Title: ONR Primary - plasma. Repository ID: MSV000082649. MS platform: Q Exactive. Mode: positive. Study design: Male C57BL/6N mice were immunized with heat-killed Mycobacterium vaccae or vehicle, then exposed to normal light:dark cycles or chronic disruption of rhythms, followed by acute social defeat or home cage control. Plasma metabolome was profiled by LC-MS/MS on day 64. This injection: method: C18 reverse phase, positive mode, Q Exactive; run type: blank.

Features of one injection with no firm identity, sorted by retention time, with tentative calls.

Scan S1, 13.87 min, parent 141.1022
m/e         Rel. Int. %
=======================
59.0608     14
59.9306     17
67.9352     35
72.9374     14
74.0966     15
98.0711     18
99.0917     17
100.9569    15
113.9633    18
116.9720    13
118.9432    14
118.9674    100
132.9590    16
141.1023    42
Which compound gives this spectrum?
Ion formula probably C7H13N2O+. The call may need more than this one scan. Some main peaks are unassigned, so the spectrum may be mixed.

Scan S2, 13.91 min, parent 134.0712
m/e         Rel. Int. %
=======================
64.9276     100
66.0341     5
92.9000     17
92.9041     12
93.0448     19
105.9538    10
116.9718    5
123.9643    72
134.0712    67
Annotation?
The ion is C7H8N3+. Possibly formed in the source. Some main peaks are unassigned, so the spectrum may be mixed.

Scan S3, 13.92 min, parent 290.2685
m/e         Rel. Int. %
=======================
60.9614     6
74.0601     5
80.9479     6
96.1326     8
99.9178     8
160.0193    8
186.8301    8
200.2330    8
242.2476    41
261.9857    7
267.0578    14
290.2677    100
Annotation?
C16H36NO3+; most likely C16H35NO3 as [M+H]+. No structure assigned.

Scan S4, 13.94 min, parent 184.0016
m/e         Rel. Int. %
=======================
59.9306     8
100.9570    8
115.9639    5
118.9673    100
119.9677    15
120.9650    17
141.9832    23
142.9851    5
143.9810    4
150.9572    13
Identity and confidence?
Likely inorganic or metal-containing ion.

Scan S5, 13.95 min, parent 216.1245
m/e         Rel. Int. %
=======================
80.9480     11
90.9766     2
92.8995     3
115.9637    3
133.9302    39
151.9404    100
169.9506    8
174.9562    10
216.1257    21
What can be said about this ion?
Likely inorganic or metal-containing ion.

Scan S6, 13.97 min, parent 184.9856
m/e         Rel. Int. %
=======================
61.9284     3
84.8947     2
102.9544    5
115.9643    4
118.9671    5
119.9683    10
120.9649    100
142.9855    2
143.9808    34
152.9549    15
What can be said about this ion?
Likely inorganic or metal-containing ion.

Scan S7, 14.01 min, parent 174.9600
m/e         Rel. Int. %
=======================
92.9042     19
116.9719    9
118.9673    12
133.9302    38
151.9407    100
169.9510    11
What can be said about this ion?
Likely inorganic or metal-containing ion.

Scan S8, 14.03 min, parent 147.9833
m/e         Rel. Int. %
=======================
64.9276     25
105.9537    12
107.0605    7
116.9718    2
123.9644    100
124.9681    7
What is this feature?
Likely inorganic or metal-containing ion.

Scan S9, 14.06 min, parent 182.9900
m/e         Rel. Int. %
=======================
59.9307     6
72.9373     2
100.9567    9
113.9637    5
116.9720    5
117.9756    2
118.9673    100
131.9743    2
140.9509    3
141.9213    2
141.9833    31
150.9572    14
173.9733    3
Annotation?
Likely inorganic or metal-containing ion.

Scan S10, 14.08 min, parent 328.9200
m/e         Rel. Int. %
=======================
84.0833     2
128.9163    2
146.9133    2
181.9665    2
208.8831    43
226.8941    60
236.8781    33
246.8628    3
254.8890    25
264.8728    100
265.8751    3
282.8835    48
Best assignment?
Likely inorganic or metal-containing ion.

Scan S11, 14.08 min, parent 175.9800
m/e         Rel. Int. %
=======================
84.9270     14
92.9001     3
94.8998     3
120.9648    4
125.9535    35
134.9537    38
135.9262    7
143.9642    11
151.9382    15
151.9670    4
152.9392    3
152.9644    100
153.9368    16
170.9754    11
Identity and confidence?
Likely inorganic or metal-containing ion.

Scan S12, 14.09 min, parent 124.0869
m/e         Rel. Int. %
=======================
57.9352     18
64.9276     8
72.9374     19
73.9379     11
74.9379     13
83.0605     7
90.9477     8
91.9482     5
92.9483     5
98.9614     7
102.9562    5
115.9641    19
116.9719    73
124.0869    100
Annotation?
C6H10N3+; most likely C6H9N3 as [M+H]+. No structure assigned. Some main peaks are unassigned, so the spectrum may be mixed.

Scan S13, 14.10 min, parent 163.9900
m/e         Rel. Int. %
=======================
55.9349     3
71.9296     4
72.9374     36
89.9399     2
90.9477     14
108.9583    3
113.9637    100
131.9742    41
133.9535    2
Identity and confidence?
Likely inorganic or metal-containing ion.

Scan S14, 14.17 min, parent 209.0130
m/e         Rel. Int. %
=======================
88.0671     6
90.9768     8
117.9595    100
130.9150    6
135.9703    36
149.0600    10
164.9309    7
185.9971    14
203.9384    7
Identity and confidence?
Likely inorganic or metal-containing ion.

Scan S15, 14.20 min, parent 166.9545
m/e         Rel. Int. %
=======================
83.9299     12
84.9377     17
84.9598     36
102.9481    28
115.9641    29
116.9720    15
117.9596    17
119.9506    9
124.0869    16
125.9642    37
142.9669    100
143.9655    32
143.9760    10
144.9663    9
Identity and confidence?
Likely inorganic or metal-containing ion.

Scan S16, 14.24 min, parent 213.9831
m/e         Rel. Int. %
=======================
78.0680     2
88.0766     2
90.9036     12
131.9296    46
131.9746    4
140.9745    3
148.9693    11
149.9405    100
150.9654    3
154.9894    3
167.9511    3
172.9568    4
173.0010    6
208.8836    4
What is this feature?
Likely inorganic or metal-containing ion.

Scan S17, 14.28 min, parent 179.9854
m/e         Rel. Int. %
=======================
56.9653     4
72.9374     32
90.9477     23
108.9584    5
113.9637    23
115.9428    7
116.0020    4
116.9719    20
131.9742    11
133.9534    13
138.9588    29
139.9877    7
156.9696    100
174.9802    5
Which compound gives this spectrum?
Reads as iron adduct ion (FeC5H6N3O+).

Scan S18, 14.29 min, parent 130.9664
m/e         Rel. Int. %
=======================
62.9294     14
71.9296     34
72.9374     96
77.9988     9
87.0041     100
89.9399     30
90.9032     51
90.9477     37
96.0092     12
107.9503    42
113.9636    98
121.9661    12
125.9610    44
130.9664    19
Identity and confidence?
Likely inorganic or metal-containing ion.

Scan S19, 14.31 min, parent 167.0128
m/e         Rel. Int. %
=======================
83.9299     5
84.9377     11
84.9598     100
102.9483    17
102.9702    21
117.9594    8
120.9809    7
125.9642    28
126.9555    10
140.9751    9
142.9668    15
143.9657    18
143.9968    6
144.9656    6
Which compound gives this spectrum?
Likely inorganic or metal-containing ion.

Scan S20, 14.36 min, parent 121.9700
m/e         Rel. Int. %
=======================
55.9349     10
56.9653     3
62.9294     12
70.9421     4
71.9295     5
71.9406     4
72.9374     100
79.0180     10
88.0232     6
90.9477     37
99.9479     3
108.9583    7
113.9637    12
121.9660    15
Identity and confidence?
Likely inorganic or metal-containing ion.

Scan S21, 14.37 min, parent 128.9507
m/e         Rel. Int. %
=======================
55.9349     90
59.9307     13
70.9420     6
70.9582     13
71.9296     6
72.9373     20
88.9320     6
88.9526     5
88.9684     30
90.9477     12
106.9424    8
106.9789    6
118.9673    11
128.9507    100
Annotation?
Likely inorganic or metal-containing ion.

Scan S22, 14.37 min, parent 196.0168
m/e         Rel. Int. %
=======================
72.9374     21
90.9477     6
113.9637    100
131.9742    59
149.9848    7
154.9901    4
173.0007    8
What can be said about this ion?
Likely inorganic or metal-containing ion.

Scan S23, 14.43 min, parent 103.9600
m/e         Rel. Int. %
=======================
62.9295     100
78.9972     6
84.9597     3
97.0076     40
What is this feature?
Likely inorganic or metal-containing ion.

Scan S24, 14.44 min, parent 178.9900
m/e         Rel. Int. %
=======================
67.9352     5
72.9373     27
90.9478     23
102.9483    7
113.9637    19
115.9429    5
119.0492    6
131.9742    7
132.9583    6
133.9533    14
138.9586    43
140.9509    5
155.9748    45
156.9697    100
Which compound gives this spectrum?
Likely inorganic or metal-containing ion.

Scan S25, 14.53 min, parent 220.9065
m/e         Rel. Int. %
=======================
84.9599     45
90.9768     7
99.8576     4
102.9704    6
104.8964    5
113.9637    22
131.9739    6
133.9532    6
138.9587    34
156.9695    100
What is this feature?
Likely inorganic or metal-containing ion.

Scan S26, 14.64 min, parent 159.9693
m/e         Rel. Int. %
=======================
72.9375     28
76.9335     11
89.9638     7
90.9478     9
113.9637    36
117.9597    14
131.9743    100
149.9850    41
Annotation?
Likely inorganic or metal-containing ion.

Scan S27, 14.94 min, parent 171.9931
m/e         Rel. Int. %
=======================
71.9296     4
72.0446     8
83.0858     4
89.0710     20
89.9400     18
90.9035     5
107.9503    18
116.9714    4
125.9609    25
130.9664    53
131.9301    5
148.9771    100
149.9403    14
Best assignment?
Likely inorganic or metal-containing ion.

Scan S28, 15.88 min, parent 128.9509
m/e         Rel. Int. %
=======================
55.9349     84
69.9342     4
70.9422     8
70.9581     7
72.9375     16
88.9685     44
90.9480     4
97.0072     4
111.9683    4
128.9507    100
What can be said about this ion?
Likely inorganic or metal-containing ion.

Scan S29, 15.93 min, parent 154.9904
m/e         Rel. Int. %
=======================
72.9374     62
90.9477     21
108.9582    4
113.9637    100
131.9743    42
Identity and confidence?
Likely inorganic or metal-containing ion.

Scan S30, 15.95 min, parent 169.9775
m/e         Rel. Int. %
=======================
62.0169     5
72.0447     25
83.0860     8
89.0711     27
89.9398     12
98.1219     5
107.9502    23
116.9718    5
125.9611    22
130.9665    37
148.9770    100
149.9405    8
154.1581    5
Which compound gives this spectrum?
Likely inorganic or metal-containing ion.
